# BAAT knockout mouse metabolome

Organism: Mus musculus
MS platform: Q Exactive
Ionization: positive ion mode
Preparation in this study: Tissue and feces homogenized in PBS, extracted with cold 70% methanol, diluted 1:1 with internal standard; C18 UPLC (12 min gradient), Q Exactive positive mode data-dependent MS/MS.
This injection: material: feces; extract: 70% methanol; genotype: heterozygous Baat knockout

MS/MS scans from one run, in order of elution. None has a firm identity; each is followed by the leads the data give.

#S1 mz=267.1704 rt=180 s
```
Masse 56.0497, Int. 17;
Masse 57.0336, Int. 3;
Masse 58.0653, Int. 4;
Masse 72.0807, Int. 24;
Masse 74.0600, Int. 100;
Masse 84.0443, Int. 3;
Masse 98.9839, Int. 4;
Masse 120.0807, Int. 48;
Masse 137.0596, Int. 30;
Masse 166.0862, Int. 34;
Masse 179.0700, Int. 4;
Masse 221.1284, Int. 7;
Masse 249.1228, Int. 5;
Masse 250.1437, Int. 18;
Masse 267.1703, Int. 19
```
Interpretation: [M+H]+ of C14H22N2O3; best candidate, uncertain: COc1cc(CCC(=O)NCCCCN)ccc1O. Estimated probability 0.53.
Structure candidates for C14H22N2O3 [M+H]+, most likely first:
53% COc1cc(CCC(=O)NCCCCN)ccc1O
3% COc1ccc(CCC(=O)NCCCCN)cc1O (in silico)
44% something else
Peaks:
56.0497 C3H6N+
72.0807 C4H10N+
74.0600 C3H8NO+
120.0807 C8H10N+
137.0596 C8H9O2+
166.0862 C9H12NO2+
179.0700 C10H11O3+
221.1284 C12H17N2O2+
250.1437 C14H20NO3+
267.1703 precursor

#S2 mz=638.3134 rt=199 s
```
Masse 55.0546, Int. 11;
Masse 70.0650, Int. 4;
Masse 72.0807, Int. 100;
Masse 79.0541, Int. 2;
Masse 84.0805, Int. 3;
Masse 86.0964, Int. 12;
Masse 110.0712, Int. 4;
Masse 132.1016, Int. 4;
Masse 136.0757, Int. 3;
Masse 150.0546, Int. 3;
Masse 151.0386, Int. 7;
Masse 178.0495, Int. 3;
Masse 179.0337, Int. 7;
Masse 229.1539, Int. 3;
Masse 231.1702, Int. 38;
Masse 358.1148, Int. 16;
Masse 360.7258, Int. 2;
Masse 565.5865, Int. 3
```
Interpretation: Small ions: 86.0964 C5H12N+, 72.0807 C4H10N+, 55.0546 C4H7+. Formula: undetermined. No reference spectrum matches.

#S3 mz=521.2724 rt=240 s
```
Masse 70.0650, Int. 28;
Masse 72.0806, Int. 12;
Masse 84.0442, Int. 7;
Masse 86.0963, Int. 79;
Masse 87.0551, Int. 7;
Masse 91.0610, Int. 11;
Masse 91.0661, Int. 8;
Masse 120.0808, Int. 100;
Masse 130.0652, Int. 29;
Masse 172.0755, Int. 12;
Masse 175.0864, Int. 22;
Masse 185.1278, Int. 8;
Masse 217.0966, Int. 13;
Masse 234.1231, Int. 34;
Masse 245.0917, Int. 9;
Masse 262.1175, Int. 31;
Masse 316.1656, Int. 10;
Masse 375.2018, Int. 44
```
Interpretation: Ion formula probably C24H37N6O7+. Estimated probability 0.71.
Peaks:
70.0650 C4H8N+
72.0806 C4H10N+
84.0442 C4H6NO+
86.0963 C5H12N+
87.0551 C3H7N2O+
120.0808 C8H10N+
130.0652 C9H8N+
172.0755 C11H10NO+
175.0864 C10H11N2O+
185.1278 C9H17N2O2+
217.0966 C12H13N2O2+
234.1231 C12H16N3O2+
245.0917 C13H13N2O3+
316.1656 C17H22N3O3+
375.2018 C19H27N4O4+

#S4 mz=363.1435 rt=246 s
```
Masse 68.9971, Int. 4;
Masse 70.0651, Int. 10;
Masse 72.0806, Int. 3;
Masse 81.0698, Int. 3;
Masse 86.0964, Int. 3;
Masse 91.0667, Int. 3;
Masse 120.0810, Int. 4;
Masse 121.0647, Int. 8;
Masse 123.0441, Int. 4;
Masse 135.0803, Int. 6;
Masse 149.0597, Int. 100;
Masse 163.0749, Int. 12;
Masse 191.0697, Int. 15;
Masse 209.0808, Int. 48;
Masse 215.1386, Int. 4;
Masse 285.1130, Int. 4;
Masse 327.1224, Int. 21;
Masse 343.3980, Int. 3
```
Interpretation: Likely formula C19H22O7 ([M+H]+, ion C19H23O7+). Estimated probability 0.84.
Peaks:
121.0647 C8H9O+
135.0803 C9H11O+
149.0597 C9H9O2+
163.0749 C10H11O2+
191.0697 C11H11O3+
209.0808 C11H13O4+
327.1224 C19H19O5+

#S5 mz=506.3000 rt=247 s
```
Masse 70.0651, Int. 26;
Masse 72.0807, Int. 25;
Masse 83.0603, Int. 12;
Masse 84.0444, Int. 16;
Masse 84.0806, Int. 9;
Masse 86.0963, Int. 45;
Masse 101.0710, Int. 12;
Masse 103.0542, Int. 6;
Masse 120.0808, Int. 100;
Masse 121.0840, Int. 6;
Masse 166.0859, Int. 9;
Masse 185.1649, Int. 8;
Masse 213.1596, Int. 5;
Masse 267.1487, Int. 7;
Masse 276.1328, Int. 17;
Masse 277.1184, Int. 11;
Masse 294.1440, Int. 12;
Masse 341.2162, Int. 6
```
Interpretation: Small ions: 120.0808 C8H10N+, 103.0542 C8H7+, 101.0710 C4H9N2O+, 86.0963 C5H12N+, 84.0806 C5H10N+, 84.0444 C4H6NO+, 83.0603 C4H7N2+, 72.0807 C4H10N+, 70.0651 C4H8N+. Formula: undetermined. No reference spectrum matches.

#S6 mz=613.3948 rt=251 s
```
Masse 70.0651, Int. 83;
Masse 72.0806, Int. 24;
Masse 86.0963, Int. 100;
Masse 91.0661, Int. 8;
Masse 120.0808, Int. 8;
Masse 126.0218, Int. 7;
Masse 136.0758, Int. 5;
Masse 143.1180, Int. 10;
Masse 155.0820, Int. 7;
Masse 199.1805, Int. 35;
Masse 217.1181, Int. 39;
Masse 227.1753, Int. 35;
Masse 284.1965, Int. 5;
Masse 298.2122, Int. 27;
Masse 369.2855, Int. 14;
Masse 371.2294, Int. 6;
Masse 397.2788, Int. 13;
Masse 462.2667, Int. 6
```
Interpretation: Small ions: 143.1180 C7H15N2O+, 136.0758 C8H10NO+, 120.0808 C8H10N+, 86.0963 C5H12N+, 72.0806 C4H10N+, 70.0651 C4H8N+. Formula: undetermined. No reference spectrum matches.

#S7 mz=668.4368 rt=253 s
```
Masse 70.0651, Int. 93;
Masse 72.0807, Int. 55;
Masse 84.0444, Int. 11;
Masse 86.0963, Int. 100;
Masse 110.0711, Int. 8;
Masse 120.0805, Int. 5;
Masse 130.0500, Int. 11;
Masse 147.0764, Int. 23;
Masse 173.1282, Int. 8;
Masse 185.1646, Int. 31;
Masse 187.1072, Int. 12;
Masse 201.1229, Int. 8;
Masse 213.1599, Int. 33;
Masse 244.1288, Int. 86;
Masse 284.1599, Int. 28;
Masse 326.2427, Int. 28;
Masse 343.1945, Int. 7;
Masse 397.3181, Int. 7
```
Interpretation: Likely formula C32H57N7O8 ([M+H]+, ion C32H58N7O8+). Estimated probability 0.89.
Peaks:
70.0651 C4H8N+
72.0807 C4H10N+
84.0444 C4H6NO+
86.0963 C5H12N+
110.0711 C5H8N3+
120.0805 C8H10N+
130.0500 C5H8NO3+
147.0764 C5H11N2O3+
173.1282 C8H17N2O2+
185.1646 C10H21N2O+
187.1072 C8H15N2O3+
201.1229 C9H17N2O3+
213.1599 C11H21N2O2+
244.1288 C10H18N3O4+
284.1599 C13H22N3O4+
326.2427 C17H32N3O3+

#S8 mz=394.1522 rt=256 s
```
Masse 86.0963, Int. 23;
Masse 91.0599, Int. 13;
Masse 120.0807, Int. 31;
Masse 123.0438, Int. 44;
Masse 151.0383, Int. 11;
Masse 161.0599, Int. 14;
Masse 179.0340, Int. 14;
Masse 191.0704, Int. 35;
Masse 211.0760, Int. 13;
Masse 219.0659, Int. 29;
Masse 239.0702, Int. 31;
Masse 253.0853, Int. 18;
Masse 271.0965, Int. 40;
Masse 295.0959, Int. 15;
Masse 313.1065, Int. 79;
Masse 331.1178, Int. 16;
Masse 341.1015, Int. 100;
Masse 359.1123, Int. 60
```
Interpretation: Small ions: 123.0438 C7H7O2+, 120.0807 C8H10N+, 86.0963 C5H12N+. Formula: undetermined. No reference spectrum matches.

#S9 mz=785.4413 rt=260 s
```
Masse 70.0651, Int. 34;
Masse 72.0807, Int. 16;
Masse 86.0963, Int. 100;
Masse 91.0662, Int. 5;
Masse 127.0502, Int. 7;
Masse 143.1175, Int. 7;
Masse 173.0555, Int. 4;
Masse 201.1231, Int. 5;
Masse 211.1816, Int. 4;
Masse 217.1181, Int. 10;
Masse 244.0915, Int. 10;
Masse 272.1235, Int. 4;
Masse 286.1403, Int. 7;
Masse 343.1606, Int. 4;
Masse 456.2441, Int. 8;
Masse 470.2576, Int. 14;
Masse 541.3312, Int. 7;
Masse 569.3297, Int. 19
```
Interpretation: Small ions: 143.1175 C7H15N2O+, 127.0502 C5H7N2O2+, 86.0963 C5H12N+, 72.0807 C4H10N+, 70.0651 C4H8N+. Formula: undetermined. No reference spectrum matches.

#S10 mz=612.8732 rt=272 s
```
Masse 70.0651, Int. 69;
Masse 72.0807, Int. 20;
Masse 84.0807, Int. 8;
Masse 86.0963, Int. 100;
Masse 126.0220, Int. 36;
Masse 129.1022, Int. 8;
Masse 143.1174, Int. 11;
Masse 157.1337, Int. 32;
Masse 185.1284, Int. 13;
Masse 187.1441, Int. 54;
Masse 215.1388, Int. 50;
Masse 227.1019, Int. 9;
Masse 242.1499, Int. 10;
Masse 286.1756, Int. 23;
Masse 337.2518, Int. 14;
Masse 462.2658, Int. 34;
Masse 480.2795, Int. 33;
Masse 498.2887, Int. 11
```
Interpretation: Small ions: 157.1337 C8H17N2O+, 143.1174 C7H15N2O+, 129.1022 C6H13N2O+, 86.0963 C5H12N+, 84.0807 C5H10N+, 72.0807 C4H10N+, 70.0651 C4H8N+. Formula: undetermined. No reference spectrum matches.

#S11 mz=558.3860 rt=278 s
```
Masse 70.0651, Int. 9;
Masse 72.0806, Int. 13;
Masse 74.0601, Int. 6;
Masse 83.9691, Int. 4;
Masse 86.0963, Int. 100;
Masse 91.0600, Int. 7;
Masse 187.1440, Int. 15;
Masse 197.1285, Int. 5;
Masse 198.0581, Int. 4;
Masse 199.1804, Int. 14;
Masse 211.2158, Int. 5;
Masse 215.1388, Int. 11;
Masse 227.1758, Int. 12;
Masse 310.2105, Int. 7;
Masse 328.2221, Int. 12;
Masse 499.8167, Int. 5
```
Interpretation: [M+H]+ of C27H51N5O7; a weak lead is CCC(C)C(NC(=O)C(N)CC(C)C)C(=O)NC(CO)C(=O)NC(CC(C)C)C(=O)NC(CC(C)C)C(=O)O or something close to it. Estimated probability 0.51.
Peaks:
70.0651 C4H8N+
72.0806 C4H10N+
74.0601 C3H8NO+
86.0963 C5H12N+
187.1440 C9H19N2O2+
197.1285 C10H17N2O2+
199.1804 C11H23N2O+
211.2158 C13H27N2+
215.1388 C10H19N2O3+
227.1758 C12H23N2O2+
328.2221 C16H30N3O4+

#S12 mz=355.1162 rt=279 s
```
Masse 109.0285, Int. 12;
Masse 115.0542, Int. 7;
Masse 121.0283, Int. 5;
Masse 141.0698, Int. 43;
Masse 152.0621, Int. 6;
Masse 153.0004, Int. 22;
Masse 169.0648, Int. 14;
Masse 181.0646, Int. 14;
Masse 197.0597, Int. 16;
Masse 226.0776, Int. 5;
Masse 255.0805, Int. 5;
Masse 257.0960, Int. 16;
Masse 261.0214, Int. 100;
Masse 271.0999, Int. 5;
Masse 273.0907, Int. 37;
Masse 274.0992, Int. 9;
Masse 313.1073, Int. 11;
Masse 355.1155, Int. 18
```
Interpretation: Ion formula probably C20H19O6+. This ion alone may not settle the call. Estimated probability 0.59.
Peaks:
109.0285 C6H5O2+
115.0542 C9H7+
121.0283 C7H5O2+
141.0698 C11H9+
169.0648 C12H9O+
181.0646 C13H9O+
197.0597 C13H9O2+
255.0805 C19H11O+
257.0960 C19H13O+
273.0907 C19H13O2+
313.1073 C18H17O5+
355.1155 precursor

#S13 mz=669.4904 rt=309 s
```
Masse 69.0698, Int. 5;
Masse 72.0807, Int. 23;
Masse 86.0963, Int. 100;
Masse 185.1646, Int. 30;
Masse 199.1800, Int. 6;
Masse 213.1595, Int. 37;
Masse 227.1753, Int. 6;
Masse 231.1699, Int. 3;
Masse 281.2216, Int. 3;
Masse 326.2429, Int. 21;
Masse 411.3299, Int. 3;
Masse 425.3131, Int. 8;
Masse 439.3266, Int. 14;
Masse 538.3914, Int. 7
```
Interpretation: [M+H]+ of C34H64N6O7; a weak lead is CCC(C)C(NC(=O)C(CC(C)C)NC(=O)C(NC(=O)C(NC(=O)C(N)CC(C)C)C(C)C)C(C)C)C(=O)NC(CC(C)C)C(=O)O or something close to it. Estimated probability 0.52.
Peaks:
69.0698 C5H9+
72.0807 C4H10N+
86.0963 C5H12N+
185.1646 C10H21N2O+
199.1800 C11H23N2O+
213.1595 C11H21N2O2+
227.1753 C12H23N2O2+
326.2429 C17H32N3O3+
439.3266 C23H43N4O4+

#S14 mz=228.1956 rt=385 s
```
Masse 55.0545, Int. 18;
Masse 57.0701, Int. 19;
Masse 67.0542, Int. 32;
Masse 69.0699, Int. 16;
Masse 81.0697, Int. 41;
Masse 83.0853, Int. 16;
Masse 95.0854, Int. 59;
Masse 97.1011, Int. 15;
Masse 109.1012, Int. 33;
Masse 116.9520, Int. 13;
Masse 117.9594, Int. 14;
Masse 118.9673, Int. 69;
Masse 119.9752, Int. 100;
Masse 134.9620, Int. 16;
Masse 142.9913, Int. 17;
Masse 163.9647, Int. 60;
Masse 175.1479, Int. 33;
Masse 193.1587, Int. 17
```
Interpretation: Ion formula C13H26NO2+; adduct and structure open.

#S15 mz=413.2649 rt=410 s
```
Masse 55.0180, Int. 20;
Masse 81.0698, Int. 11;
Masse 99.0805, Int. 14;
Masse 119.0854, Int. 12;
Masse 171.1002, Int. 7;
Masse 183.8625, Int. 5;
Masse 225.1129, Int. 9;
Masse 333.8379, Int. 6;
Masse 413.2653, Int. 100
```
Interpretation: [M+Na]+ of C24H38O4; a weak lead is 3a,7k-chenodeoxy-cholic-acid, CC(CCC(=O)O)C1CCC2C3C(=O)CC4CC(O)CCC4(C)C3CCC12C or something close to it. This scan alone may not settle the call. Estimated probability 0.60.
Structure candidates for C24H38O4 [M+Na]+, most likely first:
24% 3a,7k-chenodeoxy-cholic-acid, CC(CCC(=O)O)C1CCC2C3C(=O)CC4CC(O)CCC4(C)C3CCC12C
13% 12alpha-hydroxy-3-oxo-5beta-cholan-24-oate, CC(CCC(=O)O)C1CCC2C3CCC4CC(=O)CCC4(C)C3CC(O)C12C
12% CC(CCC(=O)O)C1CCC2C3CC(=O)C4CC(O)CCC4(C)C3CCC12C
9% 3beta,19-Dihydroxychol-5-en-24-oic Acid, CC(CCC(=O)O)C1CCC2C3CC=C4CC(O)CCC4(CO)C3CCC12C
3% 3beta-Hydroxy-11-oxo-5beta-cholan-24-oic Acid, CC(CCC(=O)O)C1CCC2C3CCC4CC(O)CCC4(C)C3C(=O)CC12C
39% something else
Peaks:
55.0180 C3H3O+
81.0698 C6H9+
99.0805 C6H11O+
119.0854 C9H11+
225.1129 C12H17O4+
413.2653 precursor

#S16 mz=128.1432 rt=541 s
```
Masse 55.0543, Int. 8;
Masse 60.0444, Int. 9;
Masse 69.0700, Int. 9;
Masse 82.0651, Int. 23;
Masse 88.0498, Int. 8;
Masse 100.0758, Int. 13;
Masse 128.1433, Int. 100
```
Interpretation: Ion formula C8H18N+; adduct and structure open.
